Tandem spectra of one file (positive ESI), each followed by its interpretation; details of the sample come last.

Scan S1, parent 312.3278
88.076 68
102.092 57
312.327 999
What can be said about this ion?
Likely formula C20H41NO ([M+H]+, ion C20H42NO+). Confidence 0.82. tR 7.9 min.
Peak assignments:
  312.327 C20H42NO+ precursor
  102.092 C5H12NO+
  88.076 C4H10NO+
Possible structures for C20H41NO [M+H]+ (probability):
  4-hexadecylmorpholine, CCCCCCCCCCCCCCCCN1CCOCC1 (0.10)
  Icosanamide, CCCCCCCCCCCCCCCCCCCC(N)=O (0.09)
  something else (0.81)

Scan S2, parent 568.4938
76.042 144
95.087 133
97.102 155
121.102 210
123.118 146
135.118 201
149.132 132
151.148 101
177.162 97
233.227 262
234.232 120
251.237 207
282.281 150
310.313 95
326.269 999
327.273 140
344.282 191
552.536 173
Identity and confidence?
[M+H]+ of C34H65NO5; a weak lead is CC(C)CCCCCCCCCCCC(=O)OC(CCCCCCCCCCCC(C)C)CC(=O)NCC(=O)O or something close to it. Likely class: Carboxylic acids and derivatives. Confidence 0.52. tR 9.5 min.
Peak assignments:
  344.282 C19H38NO4+
  326.269 C19H36NO3+
  282.281 C18H36NO+
  251.237 C17H31O+
  233.227 C17H29+
  151.148 C11H19+
  149.132 C11H17+
  135.118 C10H15+
  123.118 C9H15+
  121.102 C9H13+
  97.102 C7H13+
  95.087 C7H11+
Possible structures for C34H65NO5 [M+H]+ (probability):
  CC(C)CCCCCCCCCCCC(=O)OC(CCCCCCCCCCCC(C)C)CC(=O)NCC(=O)O (0.41)
  something else (0.59)

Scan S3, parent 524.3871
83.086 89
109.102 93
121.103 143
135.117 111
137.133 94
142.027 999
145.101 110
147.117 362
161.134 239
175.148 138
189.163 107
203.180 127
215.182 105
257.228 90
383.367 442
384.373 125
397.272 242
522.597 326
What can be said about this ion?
Likely formula C30H54NO4P ([M+H]+, ion C30H55NO4P+). Likely class: Steroids and steroid derivatives. Confidence 0.79. tR 6.7 min.
Peak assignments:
  383.367 C28H47+
  257.228 C19H29+
  203.180 C15H23+
  175.148 C13H19+
  161.134 C12H17+
  147.117 C11H15+
  145.101 C11H13+
  142.027 C2H9NO4P+
  137.133 C10H17+
  135.117 C10H15+
  109.102 C8H13+
  83.086 C6H11+
Possible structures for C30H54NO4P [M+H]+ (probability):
  CC(C)C(C)CCC(C)C1CCC2C3CC=C4CC(OP(=O)(O)OCCN)CCC4(C)C3CCC12C (in silico) (0.15)
  something else (0.85)

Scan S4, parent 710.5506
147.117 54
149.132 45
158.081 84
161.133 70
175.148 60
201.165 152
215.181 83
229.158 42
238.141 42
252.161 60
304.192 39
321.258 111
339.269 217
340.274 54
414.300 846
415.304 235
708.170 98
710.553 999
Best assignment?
Fragments with one fitting formula: 161.133 C12H17+, 149.132 C11H17+, 147.117 C11H15+. tR 8.5 min.

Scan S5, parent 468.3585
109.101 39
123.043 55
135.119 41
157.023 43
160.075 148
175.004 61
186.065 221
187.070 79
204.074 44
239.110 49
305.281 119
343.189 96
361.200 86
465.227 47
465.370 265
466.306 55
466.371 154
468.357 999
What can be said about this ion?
Fragments with one fitting formula: 109.101 C8H13+. tR 7.6 min.

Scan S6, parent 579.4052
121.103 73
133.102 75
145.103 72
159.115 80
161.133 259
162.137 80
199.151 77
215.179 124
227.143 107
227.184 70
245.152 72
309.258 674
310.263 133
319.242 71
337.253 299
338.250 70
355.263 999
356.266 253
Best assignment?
Ion formula probably C37H55O5+. Confidence 0.80. tR 7.3 min.
Peak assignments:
  337.253 C24H33O+
  319.242 C24H31+
  309.258 C23H33+
  227.143 C16H19O+
  215.179 C16H23+
  161.133 C12H17+
  145.103 C11H13+
  133.102 C10H13+

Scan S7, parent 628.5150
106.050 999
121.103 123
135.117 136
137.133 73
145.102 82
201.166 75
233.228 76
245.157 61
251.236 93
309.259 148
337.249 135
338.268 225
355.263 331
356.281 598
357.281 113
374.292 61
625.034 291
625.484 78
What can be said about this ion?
Ion formula probably C36H70NO7+. Confidence 0.57. tR 9.1 min.
Peak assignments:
  374.292 C20H40NO5+
  356.281 C20H38NO4+
  309.259 C23H33+
  233.228 C17H29+
  145.102 C11H13+
  137.133 C10H17+
  135.117 C10H15+

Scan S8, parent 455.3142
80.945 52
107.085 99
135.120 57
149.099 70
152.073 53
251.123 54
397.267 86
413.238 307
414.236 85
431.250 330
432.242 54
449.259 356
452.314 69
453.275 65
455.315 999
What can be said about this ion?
The ion is C27H44NaO4+. This ion alone may not settle the call. tR 5.4 min.

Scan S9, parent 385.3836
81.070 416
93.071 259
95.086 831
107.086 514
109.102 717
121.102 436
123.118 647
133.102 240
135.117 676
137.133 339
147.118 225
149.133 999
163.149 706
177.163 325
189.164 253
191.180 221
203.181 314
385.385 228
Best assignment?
Ion formula probably C28H49+. Confidence 0.76. tR 9.8 min.
Peak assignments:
  385.385 C28H49+ precursor
  191.180 C14H23+
  189.164 C14H21+
  163.149 C12H19+
  149.133 C11H17+
  147.118 C11H15+
  137.133 C10H17+
  135.117 C10H15+
  133.102 C10H13+
  123.118 C9H15+
  121.102 C9H13+
  109.102 C8H13+
  107.086 C8H11+
  95.086 C7H11+
  93.071 C7H9+
  81.070 C6H9+
Possible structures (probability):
  Campestanol, CC(C)C(C)CCC(C)C1CCC2C3CCC4CC(O)CCC4(C)C3CCC12C as [M+H-H2O]+ (0.27)
  CC(CCCC(C)(C)C)C1CCC2C3CCC4CC(O)CCC4(C)C3CCC12C as [M+H-H2O]+ (0.07)
  CC(C)CCCC(C)C1CCC2C3CCC4(C)C=CCCC4(C)C3CCC12C as [M+H]+ (0.03)
  something else (0.63)

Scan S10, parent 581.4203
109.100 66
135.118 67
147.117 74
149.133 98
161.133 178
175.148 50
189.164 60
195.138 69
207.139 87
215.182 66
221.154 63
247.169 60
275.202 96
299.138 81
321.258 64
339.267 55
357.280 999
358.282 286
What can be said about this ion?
Fragments with one fitting formula: 161.133 C12H17+, 149.133 C11H17+, 147.117 C11H15+, 135.118 C10H15+. tR 7.5 min.

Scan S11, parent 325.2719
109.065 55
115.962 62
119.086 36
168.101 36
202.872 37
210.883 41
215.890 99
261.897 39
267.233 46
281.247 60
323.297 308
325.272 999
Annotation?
Fragments with one fitting formula: 119.086 C9H11+, 109.065 C7H9O+. tR 6.7 min.

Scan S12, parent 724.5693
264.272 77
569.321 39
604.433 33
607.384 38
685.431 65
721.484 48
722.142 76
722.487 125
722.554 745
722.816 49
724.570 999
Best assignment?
Ion formula probably C40H79NNaO8+. This ion alone may not settle the call. tR 8.7 min.

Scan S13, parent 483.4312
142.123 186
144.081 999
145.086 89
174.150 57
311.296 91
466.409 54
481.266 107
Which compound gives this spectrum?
Likely Tryptamide 482.4, CCCCCCCCCCCCCCCCCCCCCC(=O)NCCc1c[nH]c2ccccc12 or a close isomer (C32H54N2O, [M+H]+). Likely class: Indoles and derivatives. Confidence 0.75. tR 9.0 min.
Peak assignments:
  144.081 C10H10N+
  142.123 C8H16NO+
Possible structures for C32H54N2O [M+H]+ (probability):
  Tryptamide 482.4, CCCCCCCCCCCCCCCCCCCCCC(=O)NCCc1c[nH]c2ccccc12 (0.75)
  something else (0.25)

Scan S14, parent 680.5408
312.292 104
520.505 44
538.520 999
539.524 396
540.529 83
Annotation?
Likely the lipid PE-Cer 34:0;O3 (C36H75N2O7P, [M+H]+). What was isolated is the M+1 isotope of that ion. Confidence 0.76. tR 8.0 min.

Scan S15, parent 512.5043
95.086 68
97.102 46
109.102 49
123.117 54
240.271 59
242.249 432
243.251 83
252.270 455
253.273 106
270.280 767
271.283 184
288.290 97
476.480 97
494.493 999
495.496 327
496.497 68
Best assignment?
The ion is C32H66NO3+. Likely class: Sphingolipids. Confidence 1.00. tR 9.1 min.
Peak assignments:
  288.290 C17H38NO2+
  270.280 C17H36NO+
  252.270 C17H34N+
  242.249 C15H32NO+
  123.117 C9H15+
  109.102 C8H13+
  97.102 C7H13+
  95.086 C7H11+

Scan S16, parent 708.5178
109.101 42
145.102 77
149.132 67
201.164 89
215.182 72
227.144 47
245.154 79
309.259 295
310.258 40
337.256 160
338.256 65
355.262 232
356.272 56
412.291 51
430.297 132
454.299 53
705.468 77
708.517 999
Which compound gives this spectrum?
Likely formula C42H71NO6 ([M+Na]+, ion C42H71NNaO6+). Likely class: Steroids and steroid derivatives. This ion alone may not settle the call. Confidence 0.89. tR 9.1 min.
Peak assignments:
  708.517 C42H71NNaO6+ precursor
  430.297 C26H40NO4+
  356.272 C24H36O2+•
  355.262 C22H36NaO2+
  309.259 C23H33+
  245.154 C16H21O2+
  227.144 C16H19O+
  201.164 C15H21+
  149.132 C11H17+
  145.102 C11H13+
  109.101 C8H13+

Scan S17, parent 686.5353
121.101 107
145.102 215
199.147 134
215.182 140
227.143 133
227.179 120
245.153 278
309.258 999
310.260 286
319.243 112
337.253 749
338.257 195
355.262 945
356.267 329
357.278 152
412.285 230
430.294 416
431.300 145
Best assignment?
Ion formula probably C42H72NO6+. A better scan would help confirm this. tR 9.1 min.

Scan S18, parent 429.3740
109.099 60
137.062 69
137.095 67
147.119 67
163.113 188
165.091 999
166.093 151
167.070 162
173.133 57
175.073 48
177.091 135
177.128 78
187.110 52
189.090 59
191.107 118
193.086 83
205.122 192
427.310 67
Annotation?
The ion is C29H49O2+. A better scan would help confirm this. Confidence 0.93. tR 9.9 min.
Peak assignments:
  191.107 C12H15O2+
  177.128 C12H17O+
  173.133 C13H17+
  165.091 C10H13O2+
  163.113 C11H15O+

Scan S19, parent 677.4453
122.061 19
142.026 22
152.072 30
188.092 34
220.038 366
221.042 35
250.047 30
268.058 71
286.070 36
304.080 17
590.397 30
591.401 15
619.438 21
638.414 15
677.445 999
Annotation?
Fragments with one fitting formula: 152.072 C8H10NO2+, 122.061 C7H8NO+. tR 6.0 min.

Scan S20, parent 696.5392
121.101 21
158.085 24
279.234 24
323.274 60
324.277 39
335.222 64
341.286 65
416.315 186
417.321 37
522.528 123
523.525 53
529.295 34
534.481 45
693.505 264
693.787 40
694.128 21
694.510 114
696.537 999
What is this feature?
The ion is C38H75NNaO8+. Likely class: Sphingolipids. This ion alone may not settle the call. Confidence 0.98. tR 8.1 min.
Peak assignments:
  696.537 C38H75NNaO8+ precursor
  522.528 C34H68NO2+
  341.286 C24H37O+
  323.274 C24H35+
  279.234 C18H31O2+
  121.101 C9H13+

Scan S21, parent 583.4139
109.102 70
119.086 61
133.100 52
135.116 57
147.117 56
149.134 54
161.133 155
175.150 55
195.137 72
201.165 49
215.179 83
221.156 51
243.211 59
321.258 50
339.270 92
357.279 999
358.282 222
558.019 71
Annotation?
Fragments with one fitting formula: 161.133 C12H17+, 149.134 C11H17+, 147.117 C11H15+, 119.086 C9H11+, 109.102 C8H13+. tR 7.5 min.

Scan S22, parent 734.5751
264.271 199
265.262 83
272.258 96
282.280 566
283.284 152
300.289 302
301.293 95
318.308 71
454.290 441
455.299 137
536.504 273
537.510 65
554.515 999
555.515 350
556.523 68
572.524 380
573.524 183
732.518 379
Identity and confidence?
Likely formula C40H79NO10 ([M+H]+, ion C40H80NO10+). A better scan would help confirm this. Confidence 0.80. tR 8.1 min.
Peak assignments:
  554.515 C34H68NO4+
  536.504 C34H66NO3+
  282.280 C18H36NO+
